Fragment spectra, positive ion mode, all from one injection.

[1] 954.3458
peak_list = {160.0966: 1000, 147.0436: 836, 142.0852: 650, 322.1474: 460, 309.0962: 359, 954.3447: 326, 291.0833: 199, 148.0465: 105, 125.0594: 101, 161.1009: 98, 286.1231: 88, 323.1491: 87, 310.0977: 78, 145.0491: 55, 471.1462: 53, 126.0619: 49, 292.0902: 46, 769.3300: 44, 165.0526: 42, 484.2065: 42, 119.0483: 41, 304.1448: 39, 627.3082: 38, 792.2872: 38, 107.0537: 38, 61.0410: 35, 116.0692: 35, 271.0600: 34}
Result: Ion formula probably C40H60NO25+. Estimated probability 0.57. Retention time: 4.1 min.
Fragment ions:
m/z 119.0483 C8H7O+
m/z 125.0594 C7H9O2+
m/z 142.0852 C7H12NO2+
m/z 145.0491 C6H9O4+
m/z 147.0436 C9H7O2+
m/z 160.0966 C7H14NO3+
m/z 286.1231 C20H16NO+
m/z 309.0962 C15H17O7+
m/z 322.1474 C13H24NO8+
m/z 484.2065 C37H26N+
m/z 954.3447 C40H60NO25+ precursor

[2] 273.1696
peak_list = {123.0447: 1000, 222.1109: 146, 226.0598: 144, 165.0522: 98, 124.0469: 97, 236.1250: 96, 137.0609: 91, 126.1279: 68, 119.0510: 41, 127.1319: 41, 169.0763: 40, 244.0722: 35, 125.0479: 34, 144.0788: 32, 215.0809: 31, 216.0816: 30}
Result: Low-mass fragments fit 126.1279 C8H16N+. Formula: undetermined. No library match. Retention time: 4.1 min.

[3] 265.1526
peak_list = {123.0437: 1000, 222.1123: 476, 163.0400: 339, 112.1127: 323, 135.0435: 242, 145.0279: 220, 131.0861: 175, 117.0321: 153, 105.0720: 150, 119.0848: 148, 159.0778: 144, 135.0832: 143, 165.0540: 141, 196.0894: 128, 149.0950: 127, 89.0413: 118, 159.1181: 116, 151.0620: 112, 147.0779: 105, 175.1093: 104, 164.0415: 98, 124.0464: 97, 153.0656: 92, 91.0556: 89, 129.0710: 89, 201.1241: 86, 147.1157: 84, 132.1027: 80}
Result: Ion formula probably C14H21N2O3+. This scan alone may not settle the call. Estimated probability 0.70. Retention time: 4.1 min.
Chance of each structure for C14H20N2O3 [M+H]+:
Phenamide, CC(C)(N)CC(=O)NC(Cc1ccccc1)C(=O)O 0.05
2-(5-aminopentanoylamino)-3-phenylpropanoic acid, NCCCCC(=O)NC(Cc1ccccc1)C(=O)O 0.04
Valylphenylalanine, CC(C)C(N)C(=O)NC(Cc1ccccc1)C(=O)O 0.03
none of these 0.88
Fragment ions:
m/z 112.1127 C7H14N+
m/z 119.0848 C9H11+
m/z 123.0437 C7H7O2+
m/z 131.0861 C10H11+
m/z 132.1027 C6H14NO2+
m/z 135.0435 C8H7O2+
m/z 145.0279 C9H5O2+
m/z 147.1157 C11H15+
m/z 149.0950 C10H13O+
m/z 151.0620 C8H9NO2+•
m/z 153.0656 C7H9N2O2+
m/z 165.0540 C9H9O3+
m/z 201.1241 C9H17N2O3+ loss of C5H4
m/z 222.1123 C12H16NO3+ loss of C2H5N

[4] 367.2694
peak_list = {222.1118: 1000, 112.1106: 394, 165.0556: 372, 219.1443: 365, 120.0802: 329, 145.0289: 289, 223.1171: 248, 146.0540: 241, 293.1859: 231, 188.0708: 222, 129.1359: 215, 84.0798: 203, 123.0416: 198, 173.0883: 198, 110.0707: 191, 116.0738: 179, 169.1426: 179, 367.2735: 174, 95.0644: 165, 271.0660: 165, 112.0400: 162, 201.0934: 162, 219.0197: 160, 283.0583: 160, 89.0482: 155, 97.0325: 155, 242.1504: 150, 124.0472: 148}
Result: [M+H]+ of C19H34N4O3; a weak lead is NCCCNCCCCNCCCNC(=O)CCc1ccc(O)c(O)c1 or something close to it. Retention time: 4.2 min.

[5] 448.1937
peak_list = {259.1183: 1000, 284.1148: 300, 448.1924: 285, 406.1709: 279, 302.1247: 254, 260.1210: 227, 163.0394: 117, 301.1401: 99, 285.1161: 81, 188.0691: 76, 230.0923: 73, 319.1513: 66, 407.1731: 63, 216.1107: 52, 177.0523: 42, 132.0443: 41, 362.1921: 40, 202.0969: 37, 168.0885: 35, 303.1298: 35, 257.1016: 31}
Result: [M+H]+ of C19H25N7O6; best candidate, uncertain: NC1=NC2NCC(CNc3ccc(C(=O)NC(CCC(=O)O)C(=O)O)cc3)NC2C(=O)N1. Class: Carboxylic acids and derivatives. Estimated probability 0.58. Retention time: 4.2 min.
Chance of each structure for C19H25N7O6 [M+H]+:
NC1=NC2NCC(CNc3ccc(C(=O)NC(CCC(=O)O)C(=O)O)cc3)NC2C(=O)N1 0.58
none of these 0.42
Fragment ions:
m/z 132.0443 C8H6NO+
m/z 163.0394 C9H7O3+
m/z 177.0523 C6H5N6O+
m/z 230.0923 C12H12N3O2+
m/z 284.1148 C14H14N5O2+
m/z 302.1247 C14H16N5O3+
m/z 319.1513 C14H19N6O3+
m/z 362.1921 C16H24N7O3+ loss of C3H2O3
m/z 406.1709 C18H24N5O6+ loss of CH2N2
m/z 448.1924 C19H26N7O6+ precursor

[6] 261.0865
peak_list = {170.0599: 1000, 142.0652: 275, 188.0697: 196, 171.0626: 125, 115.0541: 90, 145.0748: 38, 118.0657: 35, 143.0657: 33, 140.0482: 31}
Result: [M+H]+ of C13H12N2O4; best candidate, uncertain: O=C(O)C1Cc2c([nH]c3ccccc23)C(C(=O)O)N1. Estimated probability 0.59. Retention time: 4.2 min.
Chance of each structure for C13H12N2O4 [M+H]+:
O=C(O)C1Cc2c([nH]c3ccccc23)C(C(=O)O)N1 0.59
none of these 0.41
Fragment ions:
m/z 115.0541 C9H7+
m/z 142.0652 C10H8N+
m/z 170.0599 C11H8NO+ loss of C2H5NO3
m/z 188.0697 C11H10NO2+ loss of C2H3NO2

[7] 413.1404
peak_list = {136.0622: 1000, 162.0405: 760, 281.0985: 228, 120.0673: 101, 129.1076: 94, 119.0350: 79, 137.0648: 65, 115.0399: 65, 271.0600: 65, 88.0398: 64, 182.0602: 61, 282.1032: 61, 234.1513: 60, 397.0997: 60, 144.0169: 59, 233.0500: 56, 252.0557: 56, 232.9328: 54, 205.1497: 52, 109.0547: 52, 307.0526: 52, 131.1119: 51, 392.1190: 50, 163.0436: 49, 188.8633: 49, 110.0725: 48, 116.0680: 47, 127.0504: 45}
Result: [M+H]+ of C15H20N6O8, probably N6-Threonylcarbamoyladenosine, CC(O)C(NC(=O)Nc1ncnc2c1ncn2C1OC(CO)C(O)C1O)C(=O)O. Class: Purine nucleosides. Estimated probability 0.78. Retention time: 4.2 min.
Chance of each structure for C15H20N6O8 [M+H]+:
N6-Threonylcarbamoyladenosine, CC(O)C(NC(=O)Nc1ncnc2c1ncn2C1OC(CO)C(O)C1O)C(=O)O 0.78
CC(O)C(NC(=O)N(c1ncnc2nc[nH]c12)C1OC(CO)C(O)C1O)C(=O)O 0.03
none of these 0.19
Fragment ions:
m/z 88.0398 C3H6NO2+
m/z 119.0350 C5H3N4+
m/z 120.0673 C7H8N2+•
m/z 127.0504 C5H7N2O2+
m/z 136.0622 C5H6N5+ protonated adenine
m/z 182.0602 C12H8NO+
m/z 233.0500 C6H9N4O6+
m/z 252.0557 C5H10N5O7+
m/z 281.0985 C10H13N6O4+ from *n1cnc2c(NC(=O)NC(C(=O)O)C(C)O)ncnc21

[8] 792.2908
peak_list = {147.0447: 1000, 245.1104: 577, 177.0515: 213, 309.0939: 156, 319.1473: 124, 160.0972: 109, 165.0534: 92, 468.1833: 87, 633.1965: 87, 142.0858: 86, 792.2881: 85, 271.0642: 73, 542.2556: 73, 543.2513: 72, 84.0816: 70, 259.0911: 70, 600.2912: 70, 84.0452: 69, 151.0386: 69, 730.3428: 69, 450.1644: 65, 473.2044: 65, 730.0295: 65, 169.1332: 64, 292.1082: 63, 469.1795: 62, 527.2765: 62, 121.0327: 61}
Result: Ion formula probably C34H50NO20+. Estimated probability 0.54. Retention time: 4.2 min.
Fragment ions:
m/z 84.0452 C4H6NO+
m/z 84.0816 C5H10N+
m/z 142.0858 C7H12NO2+
m/z 147.0447 C9H7O2+
m/z 151.0386 C8H7O3+
m/z 160.0972 C7H14NO3+
m/z 165.0534 C9H9O3+
m/z 271.0642 C8H15O10+
m/z 319.1473 C25H19+
m/z 792.2881 C34H50NO20+ precursor

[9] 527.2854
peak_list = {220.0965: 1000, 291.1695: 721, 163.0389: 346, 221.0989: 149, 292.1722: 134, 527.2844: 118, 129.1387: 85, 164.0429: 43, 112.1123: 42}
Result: [M+H]+ of C28H38N4O6; best candidate, uncertain: O=C(C=Cc1ccc(O)c(O)c1)NCCCNCCCCNCCCNC(=O)C=Cc1ccc(O)c(O)c1. Class: Cinnamic acids and derivatives. Estimated probability 0.64. Retention time: 4.2 min.
Chance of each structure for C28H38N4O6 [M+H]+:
O=C(C=Cc1ccc(O)c(O)c1)NCCCNCCCCNCCCNC(=O)C=Cc1ccc(O)c(O)c1 0.64
NCCCNCCCCN(CCCNC(=O)C=Cc1ccc(O)c(O)c1)C(=O)C=Cc1ccc(O)c(O)c1 0.04
NCCCN(CCCCN(CCCN)C(=O)C=Cc1ccc(O)c(O)c1)C(=O)C=Cc1ccc(O)c(O)c1 0.04
none of these 0.28
Fragment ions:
m/z 112.1123 C7H14N+
m/z 129.1387 C7H17N2+
m/z 163.0389 C9H7O3+
m/z 220.0965 C12H14NO3+
m/z 291.1695 C16H23N2O3+
m/z 527.2844 C28H39N4O6+ precursor

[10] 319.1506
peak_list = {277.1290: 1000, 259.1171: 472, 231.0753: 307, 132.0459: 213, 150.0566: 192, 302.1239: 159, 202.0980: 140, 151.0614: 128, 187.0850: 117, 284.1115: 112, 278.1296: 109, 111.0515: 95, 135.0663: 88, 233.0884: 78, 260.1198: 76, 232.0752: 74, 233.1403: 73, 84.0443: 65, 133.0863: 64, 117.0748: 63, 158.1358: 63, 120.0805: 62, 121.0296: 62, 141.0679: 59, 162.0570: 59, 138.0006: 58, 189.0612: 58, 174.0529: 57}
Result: C14H19N6O3+; most likely C14H18N6O3 as [M+H]+. No structure assigned. Estimated probability 0.71. Retention time: 4.3 min.
Fragment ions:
m/z 84.0443 C4H6NO+
m/z 120.0805 C8H10N+
m/z 135.0663 C6H7N4+
m/z 151.0614 C6H7N4O+
m/z 187.0850 C9H9N5+•
m/z 202.0980 C11H12N3O+
m/z 231.0753 C12H11N2O3+ loss of C2H8N4
m/z 233.1403 C12H17N4O+ loss of C2H2N2O2
m/z 259.1171 C13H15N4O2+ loss of CH4N2O
m/z 277.1290 C13H17N4O3+ loss of CH2N2
m/z 302.1239 C14H16N5O3+ loss of NH3

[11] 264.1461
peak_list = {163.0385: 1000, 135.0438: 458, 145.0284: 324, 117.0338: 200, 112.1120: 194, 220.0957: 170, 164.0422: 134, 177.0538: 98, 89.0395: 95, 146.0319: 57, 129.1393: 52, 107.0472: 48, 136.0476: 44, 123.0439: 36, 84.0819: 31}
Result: Low-mass fragments fit 129.1393 C7H17N2+, 112.1120 C7H14N+, 89.0395 C7H5+. Candidate ion formulas, none certain: C12H18N5O2+, score 0.13. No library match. Retention time: 4.3 min.

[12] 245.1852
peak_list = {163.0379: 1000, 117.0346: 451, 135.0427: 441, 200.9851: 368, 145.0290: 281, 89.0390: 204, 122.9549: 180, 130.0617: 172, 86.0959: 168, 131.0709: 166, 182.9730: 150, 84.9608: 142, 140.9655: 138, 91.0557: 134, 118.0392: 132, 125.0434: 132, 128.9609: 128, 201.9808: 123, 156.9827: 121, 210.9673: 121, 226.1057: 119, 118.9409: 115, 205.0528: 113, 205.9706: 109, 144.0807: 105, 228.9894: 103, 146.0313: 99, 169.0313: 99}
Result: Ion formula probably C12H25N2O3+. This scan alone may not settle the call. Some main peaks are unassigned, so the spectrum may be mixed. Retention time: 4.3 min.

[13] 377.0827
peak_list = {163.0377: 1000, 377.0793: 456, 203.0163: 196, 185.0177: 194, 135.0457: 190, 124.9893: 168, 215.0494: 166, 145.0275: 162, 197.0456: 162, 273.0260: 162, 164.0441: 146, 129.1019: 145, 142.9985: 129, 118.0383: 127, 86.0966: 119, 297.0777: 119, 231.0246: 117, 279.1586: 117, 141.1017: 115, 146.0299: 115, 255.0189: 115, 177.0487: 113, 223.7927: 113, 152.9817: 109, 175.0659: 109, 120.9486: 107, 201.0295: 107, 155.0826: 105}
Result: Neutral losses: C6H10O4 to 231.0246. Low-mass fragments fit 86.0966 C5H12N+. Formula: undetermined. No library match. Retention time: 4.3 min.

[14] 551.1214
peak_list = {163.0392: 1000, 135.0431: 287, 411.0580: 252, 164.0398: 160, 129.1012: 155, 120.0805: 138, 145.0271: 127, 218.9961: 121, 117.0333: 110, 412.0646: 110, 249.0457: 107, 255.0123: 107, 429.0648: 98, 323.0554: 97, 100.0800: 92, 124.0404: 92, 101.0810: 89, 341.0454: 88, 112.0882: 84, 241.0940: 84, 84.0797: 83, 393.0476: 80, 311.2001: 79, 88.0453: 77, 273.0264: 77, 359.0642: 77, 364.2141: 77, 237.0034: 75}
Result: Low-mass fragments fit 120.0805 C8H10N+, 101.0810 C3H9N4+, 84.0797 C5H10N+. Formula: undetermined. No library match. Retention time: 4.3 min.

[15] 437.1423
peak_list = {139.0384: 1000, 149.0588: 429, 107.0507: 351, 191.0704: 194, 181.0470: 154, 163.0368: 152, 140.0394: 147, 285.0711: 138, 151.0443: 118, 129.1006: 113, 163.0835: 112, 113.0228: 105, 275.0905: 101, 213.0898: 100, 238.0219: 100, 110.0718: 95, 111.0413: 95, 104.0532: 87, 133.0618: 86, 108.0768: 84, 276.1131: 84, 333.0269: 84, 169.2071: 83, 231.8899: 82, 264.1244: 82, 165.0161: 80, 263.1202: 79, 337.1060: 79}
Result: Neutral losses: C6H10O5 to 275.0905. Low-mass fragments fit 113.0228 C5H5O3+. Formula: undetermined. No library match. Retention time: 4.4 min.

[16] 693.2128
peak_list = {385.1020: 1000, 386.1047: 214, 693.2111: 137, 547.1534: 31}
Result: Candidate ion formulas, none certain: C31H37N2O16+, score 0.14. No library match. Retention time: 4.4 min.

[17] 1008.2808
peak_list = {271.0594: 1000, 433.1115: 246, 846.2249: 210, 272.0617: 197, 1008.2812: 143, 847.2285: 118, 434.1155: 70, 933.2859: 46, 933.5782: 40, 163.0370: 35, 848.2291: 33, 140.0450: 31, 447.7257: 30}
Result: Ion formula probably C45H54NO23S+. This scan alone may not settle the call. Estimated probability 0.78. Retention time: 4.4 min.
Fragment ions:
m/z 271.0594 C15H11O5+
m/z 846.2249 C39H44NO18S+
m/z 933.2859 C44H53O20S+ loss of CHNO3
m/z 1008.2812 C45H54NO23S+ precursor

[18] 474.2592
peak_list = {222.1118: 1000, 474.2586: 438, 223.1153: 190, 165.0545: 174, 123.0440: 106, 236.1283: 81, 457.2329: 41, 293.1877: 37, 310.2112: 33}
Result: [M+H]+ of C25H35N3O6, probably Di-dihydrocaffeoyl spermidine, O=C(CCc1ccc(O)c(O)c1)NCCCCNCCCNC(=O)CCc1ccc(O)c(O)c1. Class: Phenols. Estimated probability 0.78. Retention time: 4.5 min.
Chance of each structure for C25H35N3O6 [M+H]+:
Di-dihydrocaffeoyl spermidine, O=C(CCc1ccc(O)c(O)c1)NCCCCNCCCNC(=O)CCc1ccc(O)c(O)c1 0.78
NCCCCN(CCCNC(=O)CCc1ccc(O)c(O)c1)C(=O)CCc1ccc(O)c(O)c1 0.06
NCCCNCCCCN(C(=O)CCc1ccc(O)c(O)c1)C(=O)CCc1ccc(O)c(O)c1 0.03
NCCCN(CCCCNC(=O)CCc1ccc(O)c(O)c1)C(=O)CCc1ccc(O)c(O)c1 0.03
none of these 0.10
Fragment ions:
m/z 123.0440 C7H7O2+ from *Cc1ccc(O)c(O)c1
m/z 165.0545 C9H9O3+ from *C(=O)CCc1ccc(O)c(O)c1
m/z 222.1118 C12H16NO3+ from *CCCNC(=O)CCc1ccc(O)c(O)c1
m/z 236.1283 C13H18NO3+ from *CCCCNC(=O)CCc1ccc(O)c(O)c1
m/z 457.2329 C25H33N2O6+ loss of NH3
m/z 474.2586 C25H36N3O6+ precursor

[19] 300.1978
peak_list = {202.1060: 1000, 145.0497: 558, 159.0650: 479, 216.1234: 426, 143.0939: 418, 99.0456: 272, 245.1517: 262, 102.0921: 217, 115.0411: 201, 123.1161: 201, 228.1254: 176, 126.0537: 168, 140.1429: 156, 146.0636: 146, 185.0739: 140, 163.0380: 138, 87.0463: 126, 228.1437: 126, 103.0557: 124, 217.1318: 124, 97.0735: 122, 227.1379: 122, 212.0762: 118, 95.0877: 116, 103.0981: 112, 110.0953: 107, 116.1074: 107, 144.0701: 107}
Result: Low-mass fragments fit 140.1429 C9H18N+, 123.1161 C9H15+, 116.1074 C6H14NO+, 103.0981 C3H11N4+, 102.0921 C5H12NO+. Formula: undetermined. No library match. Retention time: 4.5 min.

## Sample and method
Species: Solanum tuberosum
Acquired on: maXis Impact
Preparation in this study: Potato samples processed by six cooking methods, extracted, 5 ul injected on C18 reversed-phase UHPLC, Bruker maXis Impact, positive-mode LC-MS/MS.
This injection: strain: Mountain Rose; material: potato tuber; treatment: raw (unprocessed); method: C18 reversed-phase, positive polarity, maXis Impact; flesh color: Red
Data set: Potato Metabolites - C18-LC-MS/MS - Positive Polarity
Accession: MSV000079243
